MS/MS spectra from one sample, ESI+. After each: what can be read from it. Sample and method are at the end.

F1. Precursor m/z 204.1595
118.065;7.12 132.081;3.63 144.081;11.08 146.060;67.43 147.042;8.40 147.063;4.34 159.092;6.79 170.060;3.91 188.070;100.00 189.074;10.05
Best ion formula, uncertain: C10H22NO3+. The call may need more than this one scan. Some main peaks are unassigned, so the spectrum may be mixed. RT = 1.2 min

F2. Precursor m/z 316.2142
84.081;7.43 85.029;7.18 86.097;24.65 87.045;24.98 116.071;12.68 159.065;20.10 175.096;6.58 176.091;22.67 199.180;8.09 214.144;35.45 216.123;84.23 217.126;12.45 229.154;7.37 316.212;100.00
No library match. No formula scored well. Low-mass fragments fit 116.071 C5H10NO2+, 87.045 C4H7O2+, 86.097 C5H12N+, 85.029 C4H5O2+, 84.081 C5H10N+. Possible markers: 86.097 (leucine or isoleucine immonium). RT = 1.3 min

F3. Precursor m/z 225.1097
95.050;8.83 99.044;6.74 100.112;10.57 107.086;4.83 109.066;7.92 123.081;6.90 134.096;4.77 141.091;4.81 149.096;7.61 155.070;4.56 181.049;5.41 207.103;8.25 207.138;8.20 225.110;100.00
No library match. No formula scored well. Low-mass fragments fit 134.096 C9H12N+, 99.044 C5H7O2+. RT = 1.4 min

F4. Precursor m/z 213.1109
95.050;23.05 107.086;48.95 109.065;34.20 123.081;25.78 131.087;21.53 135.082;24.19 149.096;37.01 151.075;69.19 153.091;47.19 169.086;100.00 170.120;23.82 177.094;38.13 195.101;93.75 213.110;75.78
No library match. No formula scored well. Precursor loses H2O to 195.101, C2H4O2 to 153.091, CH2O2 + H2O to 149.096. Low-mass fragments fit 149.096 C10H13O+, 123.081 C8H11O+, 109.065 C7H9O+, 107.086 C8H11+, 95.050 C6H7O+. RT = 1.4 min

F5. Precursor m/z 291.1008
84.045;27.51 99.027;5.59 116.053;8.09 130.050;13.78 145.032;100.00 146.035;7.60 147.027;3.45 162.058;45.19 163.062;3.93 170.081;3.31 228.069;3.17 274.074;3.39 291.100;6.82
[M+H]+ of C11H18N2O5S; best candidate, uncertain: CC=CSCC(NC(=O)CCC(N)C(=O)O)C(=O)O. Likely class: Carboxylic acids and derivatives. (p = 0.65). RT = 1.3 min.
Fragment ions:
  84.045 C4H6NO+
  99.027 C5H7S+ loss of C6H12N2O5
  116.053 C5H10NS+ loss of C6H9NO5
  130.050 C5H8NO3+ loss of C6H11NO2S
  145.032 C6H9O2S+ loss of C5H10N2O3
  162.058 C6H12NO2S+ loss of C5H7NO3
  291.100 C11H19N2O5S+ (precursor)
Ranked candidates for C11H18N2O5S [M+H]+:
  CC=CSCC(NC(=O)CCC(N)C(=O)O)C(=O)O 65%
  not listed 35%

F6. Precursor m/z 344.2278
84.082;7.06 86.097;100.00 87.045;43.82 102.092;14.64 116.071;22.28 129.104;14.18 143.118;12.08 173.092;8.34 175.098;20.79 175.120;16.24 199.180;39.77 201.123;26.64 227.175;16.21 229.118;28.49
Best ion formula, uncertain: C14H34NO8+. A better scan would help confirm this. (p = 0.87). RT = 1.4 min.
Fragment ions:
  87.045 C4H7O2+
  175.098 C11H13NO+•

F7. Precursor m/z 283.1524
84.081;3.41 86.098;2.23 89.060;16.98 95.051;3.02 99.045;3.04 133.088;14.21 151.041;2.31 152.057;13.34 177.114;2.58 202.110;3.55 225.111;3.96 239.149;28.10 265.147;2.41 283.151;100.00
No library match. No formula scored well. Low-mass fragments fit 89.060 C4H9O2+, 84.081 C5H10N+. Possible markers: 89.060 (polyethylene glycol unit). RT = 1.3 min

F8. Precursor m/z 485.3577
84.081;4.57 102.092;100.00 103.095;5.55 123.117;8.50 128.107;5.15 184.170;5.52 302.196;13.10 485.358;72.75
[M+H]+ of C26H48N2O6, probably CC1(C)CC(OC(=O)CCC(=O)OC2CC(C)(C)N(CCO)C(C)(C)C2)CC(C)(C)N1CCO. Likely class: Piperidines. (p = 0.72). RT = 1.5 min.
Fragment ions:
  84.081 C5H10N+ tetrahydropyridinium (piperidine type)
  102.092 C5H12NO+
  123.117 C9H15+
  128.107 C7H14NO+
  184.170 C11H22NO+ (*C1CC(C)(C)N(CCO)C(C)(C)C1)
  302.196 C15H28NO5+ (*OC(=O)CCC(=O)OC1CC(C)(C)N(CCO)C(C)(C)C1)
  485.358 C26H49N2O6+ (precursor)
Ranked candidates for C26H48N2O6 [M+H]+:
  CC1(C)CC(OC(=O)CCC(=O)OC2CC(C)(C)N(CCO)C(C)(C)C2)CC(C)(C)N1CCO 72%
  CCON1C(C)(C)CC(OC(=O)CCC(=O)OC2CC(C)(C)N(OCC)C(C)(C)C2)CC1(C)C 4%
  not listed 24%

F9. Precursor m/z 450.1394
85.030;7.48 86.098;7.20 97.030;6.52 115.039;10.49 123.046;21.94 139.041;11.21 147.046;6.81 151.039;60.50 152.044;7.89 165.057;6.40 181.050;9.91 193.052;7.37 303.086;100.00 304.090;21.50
Best ion formula, uncertain: C21H24NO10+. (p = 0.52). RT = 1.5 min.
Fragment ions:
  115.039 C5H7O3+
  151.039 C8H7O3+
  181.050 C9H9O4+
  303.086 C16H15O6+ loss of C5H9NO4

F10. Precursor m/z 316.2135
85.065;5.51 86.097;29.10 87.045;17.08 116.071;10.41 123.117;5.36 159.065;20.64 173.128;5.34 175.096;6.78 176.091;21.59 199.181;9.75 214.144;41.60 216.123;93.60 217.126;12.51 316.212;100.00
Best ion formula, uncertain: C16H30NO5+. (p = 0.56). RT = 1.4 min.
Fragment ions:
  85.065 C5H9O+
  86.097 C5H12N+
  87.045 C4H7O2+
  116.071 C5H10NO2+
  123.117 C9H15+ loss of C7H15NO5
  159.065 C7H11O4+ loss of C9H19NO
  175.096 C8H15O4+ loss of C8H15NO
  176.091 C7H14NO4+ loss of C9H16O
  214.144 C11H20NO3+ loss of C5H10O2
  216.123 C10H18NO4+ loss of C6H12O
  316.212 C16H30NO5+ (precursor)
Ranked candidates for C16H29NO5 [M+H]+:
  COC(=O)CCC(=O)OCCN1C(C)(C)CC(O)CC1(C)C 18%
  C=C(CC(=O)OC)OOCCN1C(C)(C)CC(O)CC1(C)C 7%
  CC1(C)CC(O)CC(C)(C)N1CCOC(=O)CCCC(=O)O (in silico) 4%
  not listed 71%

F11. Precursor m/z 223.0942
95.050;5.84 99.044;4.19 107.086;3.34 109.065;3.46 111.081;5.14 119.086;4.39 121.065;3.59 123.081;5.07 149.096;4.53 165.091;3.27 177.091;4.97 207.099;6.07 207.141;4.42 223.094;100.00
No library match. No formula scored well. Low-mass fragments fit 123.081 C8H11O+, 111.081 C7H11O+, 109.065 C7H9O+, 107.086 C8H11+, 99.044 C5H7O2+, 95.050 C6H7O+. RT = 1.5 min

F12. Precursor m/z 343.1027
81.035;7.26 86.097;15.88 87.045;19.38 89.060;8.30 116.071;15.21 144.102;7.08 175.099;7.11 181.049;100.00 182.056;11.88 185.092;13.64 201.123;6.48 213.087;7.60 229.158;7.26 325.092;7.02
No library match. No formula scored well. Precursor loses C6H10O5 to 181.049. Low-mass fragments fit 116.071 C5H10NO2+, 89.060 C4H9O2+, 87.045 C4H7O2+, 86.097 C5H12N+. Possible markers: 86.097 (leucine or isoleucine immonium). RT = 1.5 min

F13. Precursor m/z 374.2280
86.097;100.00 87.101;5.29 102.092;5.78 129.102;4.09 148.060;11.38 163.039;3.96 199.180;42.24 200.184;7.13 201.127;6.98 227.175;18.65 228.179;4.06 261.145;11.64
[M+H]+ of C17H31N3O6; a weak lead is Ile-Ile-Glu, CCC(C)C(N)C(=O)NC(C(=O)NC(CCC(=O)O)C(=O)O)C(C)CC or something close to it. (p = 0.51). RT = 1.5 min.
Fragment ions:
  86.097 C5H12N+
  102.092 C5H12NO+
  129.102 C6H13N2O+
  148.060 C5H10NO4+
  199.180 C11H23N2O+ loss of C6H9NO5
  227.175 C12H23N2O2+ loss of C5H9NO4
  261.145 C11H21N2O5+ loss of C6H11NO
Ranked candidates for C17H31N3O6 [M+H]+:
  Ile-Ile-Glu, CCC(C)C(N)C(=O)NC(C(=O)NC(CCC(=O)O)C(=O)O)C(C)CC 16%
  Leu-Leu-Glu, CC(C)CC(N)C(=O)NC(CC(C)C)C(=O)NC(CCC(=O)O)C(=O)O 10%
  Ile-Leu-Glu, CCC(C)C(N)C(=O)NC(CC(C)C)C(=O)NC(CCC(=O)O)C(=O)O 7%
  Leu-Ile-Glu, CCC(C)C(NC(=O)C(N)CC(C)C)C(=O)NC(CCC(=O)O)C(=O)O 5%
  not listed 62%

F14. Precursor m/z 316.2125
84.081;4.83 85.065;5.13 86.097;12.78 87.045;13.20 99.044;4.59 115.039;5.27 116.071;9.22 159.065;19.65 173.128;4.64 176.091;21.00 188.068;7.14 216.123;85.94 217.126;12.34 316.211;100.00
[M+H]+ of C16H29NO5; best candidate, uncertain: COC(=O)CCC(=O)OCCN1C(C)(C)CC(O)CC1(C)C. (p = 0.61). RT = 1.5 min.
Fragment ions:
  84.081 C5H10N+
  85.065 C5H9O+
  86.097 C5H12N+
  87.045 C4H7O2+
  99.044 C5H7O2+
  115.039 C5H7O3+
  116.071 C5H10NO2+
  159.065 C7H11O4+ loss of C9H19NO
  176.091 C7H14NO4+ loss of C9H16O
  216.123 C10H18NO4+ loss of C6H12O
  316.211 C16H30NO5+ (precursor)
Ranked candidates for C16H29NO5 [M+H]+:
  COC(=O)CCC(=O)OCCN1C(C)(C)CC(O)CC1(C)C 61%
  C=C(CC(=O)OC)OOCCN1C(C)(C)CC(O)CC1(C)C 6%
  COC(=O)CCC(=O)OCCN1C(C)(C)CCC(O)C1(C)C 3%
  not listed 30%

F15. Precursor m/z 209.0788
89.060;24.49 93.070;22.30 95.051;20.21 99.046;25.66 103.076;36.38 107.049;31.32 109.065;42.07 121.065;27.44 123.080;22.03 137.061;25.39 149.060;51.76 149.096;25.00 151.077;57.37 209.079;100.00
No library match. No formula scored well. Low-mass fragments fit 123.080 C8H11O+, 109.065 C7H9O+, 103.076 C5H11O2+, 93.070 C7H9+, 89.060 C4H9O2+. Possible markers: 89.060 (polyethylene glycol unit). RT = 1.2 min

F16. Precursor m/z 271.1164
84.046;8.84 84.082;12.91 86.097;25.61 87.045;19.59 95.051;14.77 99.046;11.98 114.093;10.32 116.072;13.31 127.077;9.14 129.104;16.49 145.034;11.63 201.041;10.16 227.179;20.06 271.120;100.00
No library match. No formula scored well. Low-mass fragments fit 87.045 C4H7O2+, 86.097 C5H12N+. Possible markers: 86.097 (leucine or isoleucine immonium). RT = 1.3 min

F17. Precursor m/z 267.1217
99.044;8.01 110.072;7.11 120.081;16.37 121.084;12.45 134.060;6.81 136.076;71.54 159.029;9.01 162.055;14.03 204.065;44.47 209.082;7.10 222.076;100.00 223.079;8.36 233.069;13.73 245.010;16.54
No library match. No formula scored well. Low-mass fragments fit 120.081 C8H10N+, 99.044 C5H7O2+. Possible markers: 120.081 (phenylalanine immonium). RT = 1.4 min

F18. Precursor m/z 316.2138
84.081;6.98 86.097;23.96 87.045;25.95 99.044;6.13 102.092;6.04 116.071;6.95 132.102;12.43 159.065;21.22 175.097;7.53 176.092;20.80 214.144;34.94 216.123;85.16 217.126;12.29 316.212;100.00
Best ion formula, uncertain: C16H30NO5+. (p = 0.71). RT = 1.2 min.
Fragment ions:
  84.081 C5H10N+
  86.097 C5H12N+
  87.045 C4H7O2+
  99.044 C5H7O2+
  102.092 C5H12NO+
  116.071 C5H10NO2+
  132.102 C6H14NO2+ loss of C10H16O3
  159.065 C7H11O4+ loss of C9H19NO
  175.097 C8H15O4+ loss of C8H15NO
  176.092 C7H14NO4+ loss of C9H16O
  214.144 C11H20NO3+ loss of C5H10O2
  216.123 C10H18NO4+ loss of C6H12O
  316.212 C16H30NO5+ (precursor)
Ranked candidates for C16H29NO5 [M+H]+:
  COC(=O)CCC(=O)OCCN1C(C)(C)CC(O)CC1(C)C 42%
  not listed 58%

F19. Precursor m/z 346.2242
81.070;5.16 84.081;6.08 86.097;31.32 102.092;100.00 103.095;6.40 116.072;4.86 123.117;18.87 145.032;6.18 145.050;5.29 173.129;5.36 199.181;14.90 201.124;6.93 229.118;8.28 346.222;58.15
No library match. No formula scored well. Low-mass fragments fit 173.129 C8H17N2O2+, 123.117 C9H15+, 102.092 C5H12NO+, 86.097 C5H12N+, 84.081 C5H10N+, 81.070 C6H9+. Possible markers: 86.097 (leucine or isoleucine immonium). RT = 1.3 min

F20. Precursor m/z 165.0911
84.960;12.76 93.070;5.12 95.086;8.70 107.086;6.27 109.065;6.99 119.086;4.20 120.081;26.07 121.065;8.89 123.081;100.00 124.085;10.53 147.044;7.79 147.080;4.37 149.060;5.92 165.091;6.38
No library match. Ranked ion formulas (unconfirmed): C10H13O2+, score 0.86. Under C10H13O2+: fragment formulas: 149.060 C9H9O2+, 147.080 C10H11O+, 123.081 C8H11O+, 121.065 C8H9O+, 119.086 C9H11+, 109.065 C7H9O+, 107.086 C8H11+, 95.086 C7H11+, 93.070 C7H9+. Precursor loses C2H2O to 123.081. RT = 1.2 min

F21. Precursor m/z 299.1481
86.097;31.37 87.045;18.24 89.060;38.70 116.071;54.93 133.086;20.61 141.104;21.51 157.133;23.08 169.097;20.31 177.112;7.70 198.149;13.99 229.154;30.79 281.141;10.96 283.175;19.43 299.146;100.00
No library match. No formula scored well. Low-mass fragments fit 133.086 C6H13O3+, 116.071 C5H10NO2+, 89.060 C4H9O2+, 87.045 C4H7O2+, 86.097 C5H12N+. Possible markers: 133.086 (polyethylene glycol unit), 89.060 (polyethylene glycol unit), 86.097 (leucine or isoleucine immonium). RT = 1.4 min

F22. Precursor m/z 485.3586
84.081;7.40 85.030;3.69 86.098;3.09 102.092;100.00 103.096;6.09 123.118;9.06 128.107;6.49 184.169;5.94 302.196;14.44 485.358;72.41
[M+H]+ of C26H48N2O6, probably CC1(C)CC(OC(=O)CCC(=O)OC2CC(C)(C)N(CCO)C(C)(C)C2)CC(C)(C)N1CCO. Likely class: Piperidines. (p = 0.71). RT = 1.4 min.
Fragment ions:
  84.081 C5H10N+ tetrahydropyridinium (piperidine type)
  102.092 C5H12NO+
  128.107 C7H14NO+
  184.169 C11H22NO+ (*C1CC(C)(C)N(CCO)C(C)(C)C1)
  302.196 C15H28NO5+ (*OC(=O)CCC(=O)OC1CC(C)(C)N(CCO)C(C)(C)C1)
  485.358 C26H49N2O6+ (precursor)
Ranked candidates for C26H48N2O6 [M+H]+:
  CC1(C)CC(OC(=O)CCC(=O)OC2CC(C)(C)N(CCO)C(C)(C)C2)CC(C)(C)N1CCO 71%
  CCON1C(C)(C)CC(OC(=O)CCC(=O)OC2CC(C)(C)N(OCC)C(C)(C)C2)CC1(C)C 4%
  not listed 25%

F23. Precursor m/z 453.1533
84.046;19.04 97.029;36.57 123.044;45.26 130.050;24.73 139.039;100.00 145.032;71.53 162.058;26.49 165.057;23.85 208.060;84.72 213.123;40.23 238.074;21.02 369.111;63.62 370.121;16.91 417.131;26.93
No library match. No formula scored well. Low-mass fragments fit 130.050 C5H8NO3+, 123.044 C7H7O2+, 97.029 C5H5O2+. RT = 1.2 min

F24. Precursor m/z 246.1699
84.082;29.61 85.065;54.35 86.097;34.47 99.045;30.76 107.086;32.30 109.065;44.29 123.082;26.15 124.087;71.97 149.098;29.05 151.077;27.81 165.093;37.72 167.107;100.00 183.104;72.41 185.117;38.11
The ion is C12H24NO4+. A better scan would help confirm this. RT = 1.4 min

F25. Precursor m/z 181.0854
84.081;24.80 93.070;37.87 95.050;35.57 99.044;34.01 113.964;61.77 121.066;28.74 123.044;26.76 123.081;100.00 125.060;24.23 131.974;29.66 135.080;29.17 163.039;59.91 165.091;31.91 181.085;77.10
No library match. No formula scored well. Precursor loses CH2O2 to 135.080. Low-mass fragments fit 125.060 C7H9O2+, 123.081 C8H11O+, 123.044 C7H7O2+, 99.044 C5H7O2+, 95.050 C6H7O+, 93.070 C7H9+. RT = 1.3 min

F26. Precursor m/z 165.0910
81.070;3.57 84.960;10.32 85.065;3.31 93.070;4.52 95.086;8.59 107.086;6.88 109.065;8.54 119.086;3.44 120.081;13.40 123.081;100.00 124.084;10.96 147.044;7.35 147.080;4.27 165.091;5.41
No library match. Ranked ion formulas (unconfirmed): C10H13O2+, score 0.87. Under C10H13O2+: peaks explained: 147.080 C10H11O+, 123.081 C8H11O+, 109.065 C7H9O+, 107.086 C8H11+, 95.086 C7H11+, 93.070 C7H9+. Precursor loses C2H2O to 123.081. RT = 1.3 min

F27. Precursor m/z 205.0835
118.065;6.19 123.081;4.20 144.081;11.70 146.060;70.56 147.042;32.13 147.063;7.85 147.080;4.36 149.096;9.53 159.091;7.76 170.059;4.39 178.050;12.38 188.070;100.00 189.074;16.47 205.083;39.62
Best ion formula, uncertain: C10H14NaO3+. Some main peaks are unassigned, so the spectrum may be mixed. RT = 1.3 min

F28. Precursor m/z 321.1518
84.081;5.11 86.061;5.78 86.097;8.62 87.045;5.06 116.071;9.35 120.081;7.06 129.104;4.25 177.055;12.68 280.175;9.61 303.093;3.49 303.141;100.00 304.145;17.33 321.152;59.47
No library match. No formula scored well. Precursor loses H2O to 303.141. Low-mass fragments fit 120.081 C8H10N+, 116.071 C5H10NO2+, 87.045 C4H7O2+, 86.097 C5H12N+, 86.061 C4H8NO+, 84.081 C5H10N+. RT = 1.3 min

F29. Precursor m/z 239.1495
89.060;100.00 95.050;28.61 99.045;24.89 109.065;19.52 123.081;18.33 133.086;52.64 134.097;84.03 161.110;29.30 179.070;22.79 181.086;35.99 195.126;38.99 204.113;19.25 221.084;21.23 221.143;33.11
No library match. No formula scored well. Precursor loses H2O + NH3 to 204.113. Low-mass fragments fit 134.097 C9H12N+, 89.060 C4H9O2+. Possible markers: 89.060 (polyethylene glycol unit). RT = 1.3 min

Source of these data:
Source given for the study: environmental samples
Instrument: Q-Exactive
Preparation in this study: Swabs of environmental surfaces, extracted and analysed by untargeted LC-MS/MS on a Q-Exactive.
Setting: human habitat
Material: environmental swab
Title: MS Human Habitat Group 2
Repository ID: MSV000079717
